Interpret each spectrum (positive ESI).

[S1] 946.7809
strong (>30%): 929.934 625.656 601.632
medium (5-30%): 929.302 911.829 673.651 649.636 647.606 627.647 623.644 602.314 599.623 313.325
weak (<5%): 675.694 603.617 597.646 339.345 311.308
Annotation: Ion formula probably C61H104NO6+. Eluted at 69.1 min.

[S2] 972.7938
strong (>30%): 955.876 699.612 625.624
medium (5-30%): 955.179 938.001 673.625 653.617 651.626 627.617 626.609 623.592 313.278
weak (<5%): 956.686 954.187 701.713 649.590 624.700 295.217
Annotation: Ion formula probably C63H106NO6+. A better scan would help confirm this. Eluted at 69.2 min.
Peaks: 701.713: C48H93O2+; 699.612: C45H81NO4+•; 673.625: C48H81O+; 651.626: C42H83O4+; 626.609: C39H80NO4+; 625.624: C44H81O+

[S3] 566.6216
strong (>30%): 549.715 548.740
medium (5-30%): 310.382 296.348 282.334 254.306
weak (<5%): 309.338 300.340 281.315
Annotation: Reads as inorganic or metal-containing ion. A better scan would help confirm this. Eluted at 69.3 min.

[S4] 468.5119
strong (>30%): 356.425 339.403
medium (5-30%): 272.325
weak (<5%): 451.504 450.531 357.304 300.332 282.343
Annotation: Ion formula C31H66NO+; adduct and structure open. A better scan would help confirm this. Eluted at 69.4 min.

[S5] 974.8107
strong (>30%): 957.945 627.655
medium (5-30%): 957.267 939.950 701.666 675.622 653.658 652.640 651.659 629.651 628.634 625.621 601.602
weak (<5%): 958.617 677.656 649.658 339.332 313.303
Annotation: Ion formula probably C63H108NO6+. Eluted at 69.7 min.

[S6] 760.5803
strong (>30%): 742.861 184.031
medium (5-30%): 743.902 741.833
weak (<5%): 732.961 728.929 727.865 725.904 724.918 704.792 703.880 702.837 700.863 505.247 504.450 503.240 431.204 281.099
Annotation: Tentatively the lipid PC 34:1 (C42H83NO8P, [M]+). Eluted at 69.8 min.

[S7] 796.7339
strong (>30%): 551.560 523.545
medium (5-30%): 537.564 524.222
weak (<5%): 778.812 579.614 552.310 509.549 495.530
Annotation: Ion formula probably C49H98NO6+. Eluted at 69.9 min.
Peaks: 523.545: C35H71O2+

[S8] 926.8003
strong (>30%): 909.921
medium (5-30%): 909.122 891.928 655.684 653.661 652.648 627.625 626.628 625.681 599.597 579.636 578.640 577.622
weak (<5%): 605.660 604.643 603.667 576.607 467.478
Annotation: Ion formula probably C59H106NO6+. The selected precursor is its M+2 isotope peak. Eluted at 69.9 min.

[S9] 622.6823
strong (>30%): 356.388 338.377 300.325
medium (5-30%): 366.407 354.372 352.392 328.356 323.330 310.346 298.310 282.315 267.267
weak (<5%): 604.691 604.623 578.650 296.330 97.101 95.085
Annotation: Tentative formulas, best first: C42H88NO+ 0.77. Assuming C42H88NO+: fragments: 366.407 C25H52N+, 356.388 C23H50NO+, 354.372 C23H48NO+, 352.392 C24H50N+, 338.377 C23H48N+, 328.356 C21H46NO+, 323.330 C22H43O+, 310.346 C21H44N+, 300.325 C19H42NO+, 298.310 C19H40NO+, 296.330 C20H42N+, 282.315 C19H40N+, 267.267 C18H35O+. Eluted at 69.9 min.

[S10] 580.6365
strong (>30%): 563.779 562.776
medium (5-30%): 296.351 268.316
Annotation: Reads as inorganic or metal-containing ion. A better scan would help confirm this. Eluted at 70.1 min.

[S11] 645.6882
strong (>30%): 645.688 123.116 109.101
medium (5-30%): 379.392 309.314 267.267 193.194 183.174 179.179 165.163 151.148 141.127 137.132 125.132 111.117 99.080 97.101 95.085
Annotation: Ion formula probably C45H89O+. Eluted at 70.1 min.
Peaks: 645.688: C45H89O+ precursor; 379.392: C26H51O+; 309.314: C21H41O+; 267.267: C18H35O+; 193.194: C14H25+; 183.174: C12H23O+; 179.179: C13H23+; 165.163: C12H21+; 151.148: C11H19+; 141.127: C9H17O+; 137.132: C10H17+; 125.132: C9H17+; 123.116: C9H15+; 111.117: C8H15+; 109.101: C8H13+; 99.080: C6H11O+; 97.101: C7H13+; 95.085: C7H11+

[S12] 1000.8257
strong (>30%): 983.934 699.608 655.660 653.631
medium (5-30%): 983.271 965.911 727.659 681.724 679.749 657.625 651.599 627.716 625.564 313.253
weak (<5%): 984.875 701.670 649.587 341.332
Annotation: Ion formula probably C65H110NO6+. Eluted at 70.1 min.
Peaks: 727.659: C48H87O4+; 699.608: C49H79O2+; 681.724: C49H93+; 655.660: C42H87O4+; 313.253: C22H33O+

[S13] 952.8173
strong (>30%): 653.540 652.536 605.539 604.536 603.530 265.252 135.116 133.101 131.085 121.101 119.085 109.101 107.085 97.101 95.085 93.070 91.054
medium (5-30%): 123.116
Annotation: Ion formula C61H108NO6+; adduct and structure open. The selected precursor is its M+2 isotope peak. Eluted at 70.2 min.

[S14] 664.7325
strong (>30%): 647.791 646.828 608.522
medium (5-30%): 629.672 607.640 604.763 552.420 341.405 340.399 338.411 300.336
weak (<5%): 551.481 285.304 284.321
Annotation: Reads as inorganic or metal-containing ion. Eluted at 70.2 min.

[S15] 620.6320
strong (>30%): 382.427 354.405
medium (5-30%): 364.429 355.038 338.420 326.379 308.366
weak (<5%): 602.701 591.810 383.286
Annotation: Ion formula C41H82NO2+; adduct and structure open. A better scan would help confirm this. Much of the strong signal is not assigned to this ion. Eluted at 70.3 min.

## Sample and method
Organism or sample type: Homo sapiens
Instrument: LTQ Orbitrap Velos
Study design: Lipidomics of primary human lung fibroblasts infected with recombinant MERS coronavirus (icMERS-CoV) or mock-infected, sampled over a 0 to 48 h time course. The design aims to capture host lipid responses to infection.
Treatment: mock infection (control)
Method: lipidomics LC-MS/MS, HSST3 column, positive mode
Material: primary lung fibroblasts
Time: 24 h
Dataset: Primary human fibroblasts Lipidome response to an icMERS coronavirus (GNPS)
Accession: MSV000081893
